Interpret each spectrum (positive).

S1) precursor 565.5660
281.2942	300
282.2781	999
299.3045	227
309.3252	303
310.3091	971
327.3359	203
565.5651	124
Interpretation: Likely N-[2-(hexadecanoylamino)ethyl]octadecanamide, CCCCCCCCCCCCCCCCCC(=O)NCCNC(=O)CCCCCCCCCCCCCCC or a close isomer (C36H72N2O2, [M+H]+). Class: Fatty Acyls. Estimated probability 0.73. Retention 10.8 min.
Ranked candidates for C36H72N2O2 [M+H]+: N-[2-(hexadecanoylamino)ethyl]octadecanamide, CCCCCCCCCCCCCCCCCC(=O)NCCNC(=O)CCCCCCCCCCCCCCC, p=0.73; not listed, p=0.27
Peaks: 565.5651: C36H73N2O2+ (precursor); 327.3359: C20H43N2O+; 310.3091: C20H40NO+; 309.3252: C20H41N2+; 299.3045: C18H39N2O+; 282.2781: C18H36NO+; 281.2942: C18H37N2+

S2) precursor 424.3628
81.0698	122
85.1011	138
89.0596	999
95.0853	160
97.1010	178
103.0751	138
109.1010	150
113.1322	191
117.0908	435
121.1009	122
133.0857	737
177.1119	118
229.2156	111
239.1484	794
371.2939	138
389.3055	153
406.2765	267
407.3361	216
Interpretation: Tentatively Laureth-5, CCCCCCCCCCCCOCCOCCOCCOCCOCCO or a related isomer (C22H46O6, [M+NH4]+). Estimated probability 0.50. Retention 10.8 min.
Ranked candidates for C22H46O6 [M+NH4]+: Laureth-5, CCCCCCCCCCCCOCCOCCOCCOCCOCCO, p=0.50; CCCCCCCCC(C)CCOCCOCCOCCOCCOCCO, p=0.07; CCCCCCCCCCCCOOCCOCCOCCOCCOCC, p=0.04; CCCCCCC(C)CCCCOCCOCCOCCOCCOCCO, p=0.04; CCCCCCCC(C)CCCOCCOCCOCCOCCOCCO, p=0.03; not listed, p=0.32
Peaks: 407.3361: C22H47O6+; 239.1484: C10H23O6+; 229.2156: C14H29O2+; 117.0908: C6H13O2+; 113.1322: C8H17+; 109.1010: C8H13+; 103.0751: C5H11O2+; 97.1010: C7H13+; 95.0853: C7H11+; 85.1011: C6H13+; 81.0698: C6H9+

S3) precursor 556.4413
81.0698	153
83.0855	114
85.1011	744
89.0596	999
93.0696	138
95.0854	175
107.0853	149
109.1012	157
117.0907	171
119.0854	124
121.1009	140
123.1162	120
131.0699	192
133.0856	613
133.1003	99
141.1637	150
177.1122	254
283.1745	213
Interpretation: Tentatively Octaethylene glycol monododecyl ether, CCCCCCCCCCCCOCCOCCOCCOCCOCCOCCOCCOCCO or a related isomer (C28H58O9, [M+NH4]+). Class: Organooxygen compounds. Estimated probability 0.52. Retention 10.8 min.
Ranked candidates for C28H58O9 [M+NH4]+: CCCCCCCCCCOCC(C)OCC(C)OCCOCCOCCOCCOCCOCCO, p=0.30; Octaethylene glycol monododecyl ether, CCCCCCCCCCCCOCCOCCOCCOCCOCCOCCOCCOCCO, p=0.12; not listed, p=0.58
Peaks: 283.1745: C12H27O7+; 177.1122: C8H17O4+; 141.1637: C10H21+; 131.0699: C6H11O3+; 123.1162: C9H15+; 119.0854: C9H11+; 117.0907: C6H13O2+; 109.1012: C8H13+; 107.0853: C8H11+; 95.0854: C7H11+; 93.0696: C7H9+; 89.0596: C4H9O2+; 85.1011: C6H13+; 83.0855: C6H11+; 81.0698: C6H9+
